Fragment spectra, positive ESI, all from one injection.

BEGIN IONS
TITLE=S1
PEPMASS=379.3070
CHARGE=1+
117.0914 5 C6H13O2+
133.0865 100 C6H13O3+
151.0968 8 C6H15O4+
177.1130 13 C8H17O4+
195.1224 7
239.1495 15 C10H23O6+ (loss of C10H20)
END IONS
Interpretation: Tentatively 2-[2-[2-[2-(2-decoxyethoxy)ethoxy]ethoxy]ethoxy]ethanol, CCCCCCCCCCOCCOCCOCCOCCOCCO or a related isomer (C20H42O6, [M+H]+). Likely class: Organooxygen compounds. Retention 6.4 min.
Candidates for C20H42O6 [M+H]+, with the chance of each: 2-[2-[2-[2-(2-decoxyethoxy)ethoxy]ethoxy]ethoxy]ethanol, CCCCCCCCCCOCCOCCOCCOCCOCCO 0.58; CCCCCCC(C)CCOCCOCCOCCOCCOCCO 0.03; CCCCCC(C)CCCOCCOCCOCCOCCOCCO 0.03; not listed 0.36

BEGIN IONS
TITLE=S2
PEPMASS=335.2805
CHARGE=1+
107.0706 11 C4H11O3+
133.0866 100
141.1648 5 C10H21+ (loss of C8H18O5)
151.0974 14 C6H15O4+ (loss of C12H24O)
177.1129 15
195.1237 49 C8H19O5+ (loss of C10H20)
335.2799 4 C18H39O5+ precursor
END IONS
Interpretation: Tentatively 2-[2-[2-(2-decoxyethoxy)ethoxy]ethoxy]ethanol, CCCCCCCCCCOCCOCCOCCOCCO or a related isomer (C18H38O5, [M+H]+). Likely class: Organooxygen compounds. Retention 6.5 min.
Candidates for C18H38O5 [M+H]+, with the chance of each: 2-[2-[2-(2-decoxyethoxy)ethoxy]ethoxy]ethanol, CCCCCCCCCCOCCOCCOCCOCCO 0.63; 2-[2-[2-[2-(8-methylnonoxy)ethoxy]ethoxy]ethoxy]ethanol, CC(C)CCCCCCCOCCOCCOCCOCCO 0.05; not listed 0.32

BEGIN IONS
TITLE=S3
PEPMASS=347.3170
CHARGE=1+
97.1014 5 C7H13+
107.0703 13 C4H11O3+
127.1483 7 C9H19+
130.0485 4
133.0865 64
147.9455 4
151.0972 100 C6H15O4+ (loss of C14H28)
206.0808 4
266.2481 9
298.8067 5
311.3062 17
318.7966 5
END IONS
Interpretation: Tentatively 2-[2-(2-tetradecoxyethoxy)ethoxy]ethanol, CCCCCCCCCCCCCCOCCOCCOCCO or a related isomer (C20H42O4, [M+H]+). Likely class: Organooxygen compounds. Retention 6.7 min.
Candidates for C20H42O4 [M+H]+, with the chance of each: 2-[2-(2-tetradecoxyethoxy)ethoxy]ethanol, CCCCCCCCCCCCCCOCCOCCOCCO 0.40; not listed 0.60

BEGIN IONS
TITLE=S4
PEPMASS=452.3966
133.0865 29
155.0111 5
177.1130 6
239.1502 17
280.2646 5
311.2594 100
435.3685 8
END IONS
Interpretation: The ion is C24H54NO6+. A better scan would help confirm this. Some main peaks are unassigned, so the spectrum may be mixed. Retention 6.8 min.

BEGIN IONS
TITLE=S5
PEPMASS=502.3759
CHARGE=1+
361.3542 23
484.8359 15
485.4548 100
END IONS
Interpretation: The ion is C27H52NO7+. A better scan would help confirm this. Some main peaks are unassigned, so the spectrum may be mixed. Retention 6.9 min.

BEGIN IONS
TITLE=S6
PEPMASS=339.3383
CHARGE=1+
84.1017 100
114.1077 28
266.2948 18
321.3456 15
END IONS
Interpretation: Best ion formula, uncertain: C21H43N2O+. A better scan would help confirm this. Some main peaks are unassigned, so the spectrum may be mixed. Retention 6.9 min.

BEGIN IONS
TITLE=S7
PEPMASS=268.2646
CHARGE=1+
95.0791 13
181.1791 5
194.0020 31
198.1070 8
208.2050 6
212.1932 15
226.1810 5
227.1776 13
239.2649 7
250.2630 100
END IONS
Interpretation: Best ion formula, uncertain: C17H34NO+. A better scan would help confirm this. Some main peaks are unassigned, so the spectrum may be mixed. Retention 7.0 min.

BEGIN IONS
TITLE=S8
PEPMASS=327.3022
98.9845 3
99.0923 3 C5H11N2+
100.0764 2 C5H10NO+
117.1026 3 C5H13N2O+
174.9933 1
266.2497 2 C17H32NO+ (loss of C2H7NO)
268.2650 1 C17H34NO+ (loss of C2H5NO)
299.3063 2 C18H39N2O+ (loss of CO)
327.3022 100 C19H39N2O2+ precursor
END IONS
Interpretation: Ion C19H39N2O2+, likely [M+H]+ of C19H38N2O2; structure open. Retention 7.1 min.
Candidates for C19H38N2O2 [M+H]+, with the chance of each: CCCCCCCCCCCCCC(=O)NCCCCNC=O (in silico) 0.07; CCCCCCCCCCCCCC(=O)NCCCNC(C)=O (in silico) 0.03; CCCCCCCCCCCCCC(=O)NCCCN(C)C=O (in silico) 0.03; not listed 0.87

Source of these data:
Species: Homo sapiens
Acquired on: LTQ Orbitrap Velos
Study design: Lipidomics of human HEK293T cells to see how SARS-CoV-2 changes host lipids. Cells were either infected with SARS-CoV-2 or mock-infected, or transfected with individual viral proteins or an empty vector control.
Strain: HEK293T
Time: 48 h
Treatment: viral protein orf7a plasmid
Material: cells
Dataset: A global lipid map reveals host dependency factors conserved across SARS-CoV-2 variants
